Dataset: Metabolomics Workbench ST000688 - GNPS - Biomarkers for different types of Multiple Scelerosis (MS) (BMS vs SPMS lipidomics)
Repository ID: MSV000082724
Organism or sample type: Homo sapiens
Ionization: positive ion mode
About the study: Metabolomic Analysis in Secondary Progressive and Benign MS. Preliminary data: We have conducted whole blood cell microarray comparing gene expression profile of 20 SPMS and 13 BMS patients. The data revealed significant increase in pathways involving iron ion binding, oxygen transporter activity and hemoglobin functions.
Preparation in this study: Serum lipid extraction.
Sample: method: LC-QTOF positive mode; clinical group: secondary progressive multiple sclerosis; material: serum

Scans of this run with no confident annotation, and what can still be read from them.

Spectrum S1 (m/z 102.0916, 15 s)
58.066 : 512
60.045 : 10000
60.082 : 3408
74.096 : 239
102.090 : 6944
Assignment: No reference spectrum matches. No formula scored well. Mass differences fit C2H2O to 60.082, C3H6 to 60.045. Small ions: 60.082 C3H10N+.

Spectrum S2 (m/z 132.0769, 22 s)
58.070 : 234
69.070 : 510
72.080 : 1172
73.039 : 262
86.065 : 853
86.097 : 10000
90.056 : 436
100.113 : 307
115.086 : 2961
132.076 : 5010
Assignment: Composition C4H10N3O2+; not identified further. A better scan would help confirm this.

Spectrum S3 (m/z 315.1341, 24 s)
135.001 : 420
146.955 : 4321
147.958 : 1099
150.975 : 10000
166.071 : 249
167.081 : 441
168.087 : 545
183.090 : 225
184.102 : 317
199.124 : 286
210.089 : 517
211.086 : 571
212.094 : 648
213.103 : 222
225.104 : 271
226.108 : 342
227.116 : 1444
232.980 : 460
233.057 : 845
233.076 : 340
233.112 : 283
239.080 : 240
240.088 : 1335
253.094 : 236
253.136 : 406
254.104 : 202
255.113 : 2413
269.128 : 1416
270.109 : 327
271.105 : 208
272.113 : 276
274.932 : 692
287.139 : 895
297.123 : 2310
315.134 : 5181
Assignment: Ion formula probably C17H19N2O4+.

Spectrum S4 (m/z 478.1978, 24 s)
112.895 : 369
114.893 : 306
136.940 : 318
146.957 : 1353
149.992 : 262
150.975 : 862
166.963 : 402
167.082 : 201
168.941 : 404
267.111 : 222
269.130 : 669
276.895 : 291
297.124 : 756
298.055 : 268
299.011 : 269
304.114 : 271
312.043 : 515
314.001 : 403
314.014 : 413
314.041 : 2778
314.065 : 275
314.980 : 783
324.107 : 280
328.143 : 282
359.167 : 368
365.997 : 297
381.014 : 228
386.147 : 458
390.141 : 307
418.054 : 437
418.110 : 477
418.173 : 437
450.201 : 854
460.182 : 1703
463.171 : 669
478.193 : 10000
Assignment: Ion formula probably C26H28N3O6+.

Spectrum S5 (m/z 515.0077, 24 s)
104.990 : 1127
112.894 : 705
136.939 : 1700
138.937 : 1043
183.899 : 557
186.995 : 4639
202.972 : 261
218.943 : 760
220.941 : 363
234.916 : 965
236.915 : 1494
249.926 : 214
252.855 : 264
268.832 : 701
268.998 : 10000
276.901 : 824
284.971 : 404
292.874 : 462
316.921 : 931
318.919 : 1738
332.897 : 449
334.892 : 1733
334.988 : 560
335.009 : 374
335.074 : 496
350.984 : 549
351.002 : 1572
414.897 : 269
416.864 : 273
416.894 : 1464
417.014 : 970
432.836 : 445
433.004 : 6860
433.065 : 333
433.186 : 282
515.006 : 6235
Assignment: Likely inorganic or metal-containing ion. Estimated probability 0.80.

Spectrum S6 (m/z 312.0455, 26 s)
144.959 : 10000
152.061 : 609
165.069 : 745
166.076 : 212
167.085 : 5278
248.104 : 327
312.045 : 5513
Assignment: [M+K]+ of C15H15NO2S; best candidate, uncertain: Modafinil, NC(=O)C[S+]([O-])C(c1ccccc1)c1ccccc1. Another ion of the same compound would help confirm this. Estimated probability 0.62.
Peaks:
  312.045 = C15H15KNO2S+ (precursor)
  167.085 = C13H11+
  165.069 = C13H9+

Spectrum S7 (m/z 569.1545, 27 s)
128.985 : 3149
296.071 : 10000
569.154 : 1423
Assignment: [2M+Na]+ of C15H15NO2S; best candidate, uncertain: Modafinil, NC(=O)C[S+]([O-])C(c1ccccc1)c1ccccc1. Another ion of the same compound would help confirm this. Estimated probability 0.66.

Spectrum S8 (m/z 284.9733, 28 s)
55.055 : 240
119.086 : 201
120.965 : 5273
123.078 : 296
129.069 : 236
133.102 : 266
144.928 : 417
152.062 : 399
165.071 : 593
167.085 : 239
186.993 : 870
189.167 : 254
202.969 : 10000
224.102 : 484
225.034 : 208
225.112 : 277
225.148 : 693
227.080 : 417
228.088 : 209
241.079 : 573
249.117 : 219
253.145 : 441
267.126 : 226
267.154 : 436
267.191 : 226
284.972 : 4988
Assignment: Likely inorganic or metal-containing ion. Estimated probability 0.80.

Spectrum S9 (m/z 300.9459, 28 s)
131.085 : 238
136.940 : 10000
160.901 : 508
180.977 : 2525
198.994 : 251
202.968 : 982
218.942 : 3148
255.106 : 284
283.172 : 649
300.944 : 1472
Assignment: Likely inorganic or metal-containing ion. Estimated probability 0.80.

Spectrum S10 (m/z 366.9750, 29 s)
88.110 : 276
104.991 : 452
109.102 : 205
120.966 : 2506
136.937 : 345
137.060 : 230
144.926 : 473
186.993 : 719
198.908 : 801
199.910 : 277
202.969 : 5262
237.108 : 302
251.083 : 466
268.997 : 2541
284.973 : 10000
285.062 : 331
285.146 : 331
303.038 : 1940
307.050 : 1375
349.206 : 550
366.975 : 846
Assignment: Likely inorganic or metal-containing ion. Estimated probability 0.80.

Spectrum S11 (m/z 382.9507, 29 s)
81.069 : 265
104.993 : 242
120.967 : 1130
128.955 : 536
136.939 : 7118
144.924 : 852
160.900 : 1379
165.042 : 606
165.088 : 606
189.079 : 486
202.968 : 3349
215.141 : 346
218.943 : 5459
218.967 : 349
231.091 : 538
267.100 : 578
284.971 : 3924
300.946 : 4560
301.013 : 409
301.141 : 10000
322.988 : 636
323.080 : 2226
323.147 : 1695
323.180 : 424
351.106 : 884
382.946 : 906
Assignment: Likely inorganic or metal-containing ion. Estimated probability 0.80.

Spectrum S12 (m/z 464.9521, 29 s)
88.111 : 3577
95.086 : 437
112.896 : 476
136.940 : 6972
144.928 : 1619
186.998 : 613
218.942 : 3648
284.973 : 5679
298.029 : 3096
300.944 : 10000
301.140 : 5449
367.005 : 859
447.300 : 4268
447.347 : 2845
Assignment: Likely inorganic or metal-containing ion. Estimated probability 0.80.

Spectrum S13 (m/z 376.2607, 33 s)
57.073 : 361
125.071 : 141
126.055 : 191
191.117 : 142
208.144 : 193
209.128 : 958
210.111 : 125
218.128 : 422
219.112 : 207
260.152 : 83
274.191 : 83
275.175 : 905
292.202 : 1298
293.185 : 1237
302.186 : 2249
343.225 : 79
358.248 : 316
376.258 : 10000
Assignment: [M+H]+ of C21H33N3O3; best candidate, uncertain: CC(C)(C)C(=O)Nc1cc(NC(=O)C(C)(C)C)cc(NC(=O)C(C)(C)C)c1. Estimated probability 0.70.
Chance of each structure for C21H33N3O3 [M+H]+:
  0.70 CC(C)(C)C(=O)Nc1cc(NC(=O)C(C)(C)C)cc(NC(=O)C(C)(C)C)c1
  0.30 other
Peaks:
  376.258 = C21H34N3O3+ (precursor)
  358.248 = C21H32N3O2+ (H2O lost)
  302.186 = C17H24N3O2+ (C4H10O lost)
  293.185 = C16H25N2O3+ (C5H9N lost)
  292.202 = C16H26N3O2+ (C5H8O lost)
  275.175 = C16H23N2O2+
  219.112 = C12H15N2O2+
  218.128 = C12H16N3O+
  210.111 = C11H16NO3+
  209.128 = C11H17N2O2+
  208.144 = C11H18N3O+
  191.117 = C11H15N2O+
  126.055 = C6H8NO2+
  125.071 = C6H9N2O+

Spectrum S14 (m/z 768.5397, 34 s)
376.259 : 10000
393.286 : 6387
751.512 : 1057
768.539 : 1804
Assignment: [2M+NH4]+ of C21H33N3O3; best candidate, uncertain: CC(C)(C)C(=O)Nc1cc(NC(=O)C(C)(C)C)cc(NC(=O)C(C)(C)C)c1. Another ion of the same compound would help confirm this. Estimated probability 0.64.
Peaks:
  768.539 = C42H70N7O6+ (precursor)
  751.512 = C42H67N6O6+ (NH3 lost)
  393.286 = C21H37N4O3+
  376.259 = C21H34N3O3+

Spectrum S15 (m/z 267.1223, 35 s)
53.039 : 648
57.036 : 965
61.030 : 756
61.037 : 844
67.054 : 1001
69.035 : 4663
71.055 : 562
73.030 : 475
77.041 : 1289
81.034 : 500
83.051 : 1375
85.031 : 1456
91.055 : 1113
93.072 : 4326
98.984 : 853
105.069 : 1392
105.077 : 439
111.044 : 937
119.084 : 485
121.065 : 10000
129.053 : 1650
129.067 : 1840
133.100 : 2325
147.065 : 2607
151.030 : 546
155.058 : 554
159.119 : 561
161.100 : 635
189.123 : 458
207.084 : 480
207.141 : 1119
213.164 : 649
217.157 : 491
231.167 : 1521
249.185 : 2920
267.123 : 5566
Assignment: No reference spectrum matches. No formula scored well. Mass differences fit C6H10O5 to 105.069. Small ions: 121.065 C8H9O+, 105.069 C8H9+, 91.055 C7H7+, 81.034 C5H5O+, 67.054 C5H7+, 53.039 C4H5+.

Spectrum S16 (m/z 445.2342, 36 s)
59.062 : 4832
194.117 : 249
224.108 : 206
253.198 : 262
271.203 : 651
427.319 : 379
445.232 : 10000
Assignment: Composition C24H33N2O6+; not identified further. Another ion of the same compound would help confirm this.
